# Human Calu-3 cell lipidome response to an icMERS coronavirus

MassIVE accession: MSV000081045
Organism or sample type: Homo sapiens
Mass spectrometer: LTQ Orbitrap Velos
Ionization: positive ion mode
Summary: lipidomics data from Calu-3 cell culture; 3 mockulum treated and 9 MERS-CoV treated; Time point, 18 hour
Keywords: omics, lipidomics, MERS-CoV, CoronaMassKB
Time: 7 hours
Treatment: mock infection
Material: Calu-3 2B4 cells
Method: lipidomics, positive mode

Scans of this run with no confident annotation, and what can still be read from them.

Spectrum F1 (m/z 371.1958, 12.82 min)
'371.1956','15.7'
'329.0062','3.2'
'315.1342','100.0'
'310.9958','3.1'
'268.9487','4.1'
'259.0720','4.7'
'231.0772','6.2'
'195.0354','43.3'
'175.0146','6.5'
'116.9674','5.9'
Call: Mass differences fit C4H8 to 315.1342. Ranked ion formulas (unconfirmed): C19H32O5P+ (67% of fragment height). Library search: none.

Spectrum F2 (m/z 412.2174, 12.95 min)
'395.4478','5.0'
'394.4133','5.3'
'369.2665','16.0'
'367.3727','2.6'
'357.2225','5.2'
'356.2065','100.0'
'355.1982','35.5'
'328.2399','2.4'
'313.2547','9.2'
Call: Best ion formula, uncertain: C21H31N3NaO4+. Another ion of the same compound would help confirm this.
Fragment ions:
356.2065: C19H29N2NaO3+•
355.1982: C19H28N2NaO3+ loss of C2H3NO

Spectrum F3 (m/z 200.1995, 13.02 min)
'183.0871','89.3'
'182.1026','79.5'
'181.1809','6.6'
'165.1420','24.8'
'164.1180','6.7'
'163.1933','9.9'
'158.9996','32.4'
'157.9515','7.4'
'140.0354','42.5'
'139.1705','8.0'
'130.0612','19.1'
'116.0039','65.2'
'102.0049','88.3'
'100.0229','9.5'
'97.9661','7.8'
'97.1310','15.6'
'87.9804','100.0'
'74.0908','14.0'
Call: Best ion formula, uncertain: C12H26NO+. Much of the strong signal is not assigned to this ion.

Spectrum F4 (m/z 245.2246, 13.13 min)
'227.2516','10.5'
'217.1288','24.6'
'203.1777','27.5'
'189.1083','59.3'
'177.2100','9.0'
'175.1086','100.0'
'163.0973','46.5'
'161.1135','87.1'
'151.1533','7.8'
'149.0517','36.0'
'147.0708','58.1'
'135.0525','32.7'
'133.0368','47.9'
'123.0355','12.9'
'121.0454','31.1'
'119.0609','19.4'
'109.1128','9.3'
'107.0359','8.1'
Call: Ion formula C18H29+; adduct and structure open. A better scan would help confirm this. Much of the strong signal is not assigned to this ion.

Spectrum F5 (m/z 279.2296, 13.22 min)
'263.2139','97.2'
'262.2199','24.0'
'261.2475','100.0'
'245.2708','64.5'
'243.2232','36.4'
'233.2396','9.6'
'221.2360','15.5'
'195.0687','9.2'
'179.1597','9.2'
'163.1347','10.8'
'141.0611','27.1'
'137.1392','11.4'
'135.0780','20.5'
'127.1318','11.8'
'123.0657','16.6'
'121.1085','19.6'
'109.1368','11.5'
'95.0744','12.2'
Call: Best ion formula, uncertain: C18H31O2+. A better scan would help confirm this. Much of the strong signal is not assigned to this ion.

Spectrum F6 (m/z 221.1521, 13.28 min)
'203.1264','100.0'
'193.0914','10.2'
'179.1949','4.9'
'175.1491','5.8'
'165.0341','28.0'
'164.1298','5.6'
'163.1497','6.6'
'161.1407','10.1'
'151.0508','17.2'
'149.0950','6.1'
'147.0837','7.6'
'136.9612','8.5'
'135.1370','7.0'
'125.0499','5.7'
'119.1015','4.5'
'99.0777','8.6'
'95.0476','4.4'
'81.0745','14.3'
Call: Best ion formula, uncertain: C14H21O2+. Much of the strong signal is not assigned to this ion.

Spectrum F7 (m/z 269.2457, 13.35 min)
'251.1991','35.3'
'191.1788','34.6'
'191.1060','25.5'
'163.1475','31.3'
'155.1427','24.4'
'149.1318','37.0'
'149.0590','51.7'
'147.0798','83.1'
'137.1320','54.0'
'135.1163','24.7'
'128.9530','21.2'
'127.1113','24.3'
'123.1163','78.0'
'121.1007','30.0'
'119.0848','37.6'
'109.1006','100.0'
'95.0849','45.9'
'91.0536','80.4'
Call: Likely formula C17H32O2 ([M+H]+, ion C17H33O2+).
Fragment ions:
191.1788: C14H23+ loss of C3H10O2
155.1427: C10H19O+ loss of C7H14O
137.1320: C10H17+ loss of C7H16O2
135.1163: C10H15+ loss of C7H18O2
127.1113: C8H15O+ loss of C9H18O
123.1163: C9H15+ loss of C8H18O2
121.1007: C9H13+ loss of C8H20O2
119.0848: C9H11+ loss of C8H22O2
109.1006: C8H13+ loss of C9H20O2
95.0849: C7H11+ loss of C10H22O2
91.0536: C7H7+ loss of C10H26O2

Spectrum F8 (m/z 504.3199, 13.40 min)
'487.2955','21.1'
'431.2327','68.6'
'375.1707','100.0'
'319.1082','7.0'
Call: Best ion formula, uncertain: C29H47NO4P+.
Structure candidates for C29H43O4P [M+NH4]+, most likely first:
CC(C)(C)c1cc2c(c(C(C)(C)C)c1)OP(=O)(O)Oc1c(cc(C(C)(C)C)cc1C(C)(C)C)C2 47%
other 53%
Fragment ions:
487.2955: C29H44O4P+ loss of NH3
431.2327: C25H36O4P+ loss of C4H11N
375.1707: C21H28O4P+ loss of C8H19N
319.1082: C17H20O4P+ loss of C12H27N

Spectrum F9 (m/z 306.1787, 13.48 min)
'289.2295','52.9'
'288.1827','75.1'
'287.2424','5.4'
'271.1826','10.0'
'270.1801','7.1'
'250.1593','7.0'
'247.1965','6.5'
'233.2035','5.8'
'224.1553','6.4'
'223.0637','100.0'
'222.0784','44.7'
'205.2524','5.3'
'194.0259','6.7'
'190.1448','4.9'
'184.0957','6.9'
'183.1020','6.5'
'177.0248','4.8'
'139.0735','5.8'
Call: Best ion formula, uncertain: C16H24N3O3+. A better scan would help confirm this. Much of the strong signal is not assigned to this ion.

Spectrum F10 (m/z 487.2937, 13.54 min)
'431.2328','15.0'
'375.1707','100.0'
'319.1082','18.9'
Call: Tentatively CC(C)(C)c1cc2c(c(C(C)(C)C)c1)OP(=O)(O)Oc1c(cc(C(C)(C)C)cc1C(C)(C)C)C2 (C29H43O4P, [M+H]+). Class: Organic phosphoric acids and derivatives.
Structure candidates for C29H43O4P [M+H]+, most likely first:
CC(C)(C)c1cc2c(c(C(C)(C)C)c1)OP(=O)(O)Oc1c(cc(C(C)(C)C)cc1C(C)(C)C)C2 54%
CC(C)(C)c1ccc2c(C(C)(C)C)c1Cc1c(C(C)(C)C)ccc(c1C(C)(C)C)OP(=O)(O)O2 4%
COP1(=O)Oc2c(cc(C(C)(C)C)cc2C(C)(C)C)-c2cc(C(C)(C)C)cc(C(C)(C)C)c2O1 4%
CC(C)(C)c1cc2c(c(C(C)(C)C)c1)Cc1c(cc(C(C)(C)C)cc1C(C)(C)C)OP(=O)(O)O2 4%
other 34%
Fragment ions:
431.2328: C25H36O4P+ loss of C4H8
375.1707: C21H28O4P+ loss of C8H16
319.1082: C17H20O4P+ loss of C12H24

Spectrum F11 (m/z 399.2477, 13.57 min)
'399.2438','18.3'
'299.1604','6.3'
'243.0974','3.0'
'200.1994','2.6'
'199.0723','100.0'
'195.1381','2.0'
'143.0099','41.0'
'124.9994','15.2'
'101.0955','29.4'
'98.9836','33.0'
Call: Likely Tri(butoxyethyl)phosphate, CCCCOCCOP(=O)(OCCOCCCC)OCCOCCCC (C18H39O7P, [M+H]+). Class: Organic phosphoric acids and derivatives.
Structure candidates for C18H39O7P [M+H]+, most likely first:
Tri(butoxyethyl)phosphate, CCCCOCCOP(=O)(OCCOCCCC)OCCOCCCC 89%
other 11%
Fragment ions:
299.1604: C12H28O6P+ from *OP(=O)(OCCOCCCC)OCCOCCCC
199.0723: C6H16O5P+
143.0099: C2H8O5P+
124.9994: C2H6O4P+
101.0955: C6H13O+ from *CCOCCCC
98.9836: H4O4P+

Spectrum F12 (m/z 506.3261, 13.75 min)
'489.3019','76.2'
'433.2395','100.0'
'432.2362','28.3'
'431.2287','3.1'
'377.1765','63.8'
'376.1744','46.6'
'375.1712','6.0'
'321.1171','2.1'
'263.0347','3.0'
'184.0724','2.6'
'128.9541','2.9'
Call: Mass differences fit NH3 to 489.3019. Ranked ion formulas (unconfirmed): C23H49NNaO9+ (55% of fragment height). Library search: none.

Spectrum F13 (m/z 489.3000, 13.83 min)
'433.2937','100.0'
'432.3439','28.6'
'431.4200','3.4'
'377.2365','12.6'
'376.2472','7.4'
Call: Best ion formula, uncertain: C29H44O4P+. What was isolated is the M+2 isotope of that ion.

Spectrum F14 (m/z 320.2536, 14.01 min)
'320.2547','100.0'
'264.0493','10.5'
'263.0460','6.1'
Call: Ion formula C18H35NNaO2+; adduct and structure open. Another ion of the same compound would help confirm this.

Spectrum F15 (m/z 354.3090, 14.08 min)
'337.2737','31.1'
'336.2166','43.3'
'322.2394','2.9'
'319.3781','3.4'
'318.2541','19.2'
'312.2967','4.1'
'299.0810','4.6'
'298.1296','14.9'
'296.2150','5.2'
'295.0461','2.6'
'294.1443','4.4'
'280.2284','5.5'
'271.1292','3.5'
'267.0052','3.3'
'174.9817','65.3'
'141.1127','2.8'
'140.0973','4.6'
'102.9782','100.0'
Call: Likely siloxane background ion. A better scan would help confirm this.

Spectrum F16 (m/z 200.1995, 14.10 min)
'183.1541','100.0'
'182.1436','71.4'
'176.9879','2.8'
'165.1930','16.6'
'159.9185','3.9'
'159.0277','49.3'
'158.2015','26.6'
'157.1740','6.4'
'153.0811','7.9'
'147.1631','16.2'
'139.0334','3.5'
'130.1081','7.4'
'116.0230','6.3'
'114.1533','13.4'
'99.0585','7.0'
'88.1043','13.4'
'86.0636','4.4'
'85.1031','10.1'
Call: Best ion formula, uncertain: C12H26NO+. Much of the strong signal is not assigned to this ion.

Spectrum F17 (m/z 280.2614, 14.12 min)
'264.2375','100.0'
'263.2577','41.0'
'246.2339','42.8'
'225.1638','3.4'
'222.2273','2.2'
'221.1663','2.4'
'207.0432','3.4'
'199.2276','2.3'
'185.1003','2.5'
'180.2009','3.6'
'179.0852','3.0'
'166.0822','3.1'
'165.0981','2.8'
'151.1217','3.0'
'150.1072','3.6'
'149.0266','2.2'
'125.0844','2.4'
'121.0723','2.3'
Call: Best ion formula, uncertain: C18H34NO+. A better scan would help confirm this. Much of the strong signal is not assigned to this ion.

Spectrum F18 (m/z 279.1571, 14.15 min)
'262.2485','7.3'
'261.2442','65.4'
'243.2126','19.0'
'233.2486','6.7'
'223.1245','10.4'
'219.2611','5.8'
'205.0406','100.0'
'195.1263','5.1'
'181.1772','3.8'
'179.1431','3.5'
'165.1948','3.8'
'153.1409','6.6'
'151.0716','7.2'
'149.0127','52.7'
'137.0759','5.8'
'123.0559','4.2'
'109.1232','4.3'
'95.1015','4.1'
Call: Ion formula C16H23O4+; adduct and structure open. A better scan would help confirm this. Much of the strong signal is not assigned to this ion.

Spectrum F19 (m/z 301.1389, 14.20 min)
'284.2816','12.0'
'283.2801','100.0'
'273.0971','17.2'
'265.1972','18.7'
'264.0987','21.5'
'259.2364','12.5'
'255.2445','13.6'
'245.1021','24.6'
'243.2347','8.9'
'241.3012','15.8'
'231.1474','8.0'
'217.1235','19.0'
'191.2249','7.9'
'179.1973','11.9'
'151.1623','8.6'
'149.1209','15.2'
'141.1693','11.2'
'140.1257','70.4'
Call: Best ion formula, uncertain: C16H22NaO4+. A better scan would help confirm this. Much of the strong signal is not assigned to this ion.

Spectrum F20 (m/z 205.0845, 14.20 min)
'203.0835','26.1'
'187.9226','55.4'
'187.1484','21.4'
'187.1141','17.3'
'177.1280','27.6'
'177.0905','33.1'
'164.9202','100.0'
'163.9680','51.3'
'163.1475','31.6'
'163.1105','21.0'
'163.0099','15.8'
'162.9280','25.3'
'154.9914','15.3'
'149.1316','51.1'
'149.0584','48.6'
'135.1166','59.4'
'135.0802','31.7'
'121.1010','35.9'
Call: Ion formula C12H13O3+; adduct and structure open. A better scan would help confirm this.

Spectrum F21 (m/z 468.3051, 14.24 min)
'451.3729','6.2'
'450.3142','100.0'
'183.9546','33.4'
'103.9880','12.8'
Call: Best ion formula, uncertain: C22H47NO7P+. Much of the strong signal is not assigned to this ion.

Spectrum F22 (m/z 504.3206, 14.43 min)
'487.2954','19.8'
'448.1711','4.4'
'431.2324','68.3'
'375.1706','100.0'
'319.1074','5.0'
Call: Best ion formula, uncertain: C29H47NO4P+.
Structure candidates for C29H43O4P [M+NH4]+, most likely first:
CC(C)(C)c1cc2c(c(C(C)(C)C)c1)OP(=O)(O)Oc1c(cc(C(C)(C)C)cc1C(C)(C)C)C2 47%
other 53%
Fragment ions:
487.2954: C29H44O4P+ loss of NH3
431.2324: C25H36O4P+ loss of C4H11N
375.1706: C21H28O4P+ loss of C8H19N
319.1074: C17H20O4P+ loss of C12H27N

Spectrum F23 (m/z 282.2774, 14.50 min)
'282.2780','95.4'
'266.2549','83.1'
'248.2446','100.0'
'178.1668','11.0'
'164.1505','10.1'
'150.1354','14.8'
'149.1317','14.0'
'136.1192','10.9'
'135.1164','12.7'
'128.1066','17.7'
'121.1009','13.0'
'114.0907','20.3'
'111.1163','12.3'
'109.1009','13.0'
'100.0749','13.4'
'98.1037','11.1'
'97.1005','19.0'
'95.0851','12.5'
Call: Ion formula C18H36NO+; adduct and structure open.

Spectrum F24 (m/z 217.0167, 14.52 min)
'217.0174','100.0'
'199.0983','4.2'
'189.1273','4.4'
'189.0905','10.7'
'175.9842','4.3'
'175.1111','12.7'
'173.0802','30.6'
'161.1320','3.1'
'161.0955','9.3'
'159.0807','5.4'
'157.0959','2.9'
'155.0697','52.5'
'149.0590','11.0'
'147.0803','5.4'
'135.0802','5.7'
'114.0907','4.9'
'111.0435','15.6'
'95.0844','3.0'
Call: Small ions: 111.0435 C6H7O2+. No formula scored well. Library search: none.

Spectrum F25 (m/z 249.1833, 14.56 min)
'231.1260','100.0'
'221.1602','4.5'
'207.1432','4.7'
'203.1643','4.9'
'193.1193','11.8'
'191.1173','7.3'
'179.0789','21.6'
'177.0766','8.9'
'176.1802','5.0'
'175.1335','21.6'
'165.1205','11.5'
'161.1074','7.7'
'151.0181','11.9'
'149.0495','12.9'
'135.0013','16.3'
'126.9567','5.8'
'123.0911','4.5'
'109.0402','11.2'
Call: Ion formula C16H25O2+; adduct and structure open. A better scan would help confirm this. Much of the strong signal is not assigned to this ion.
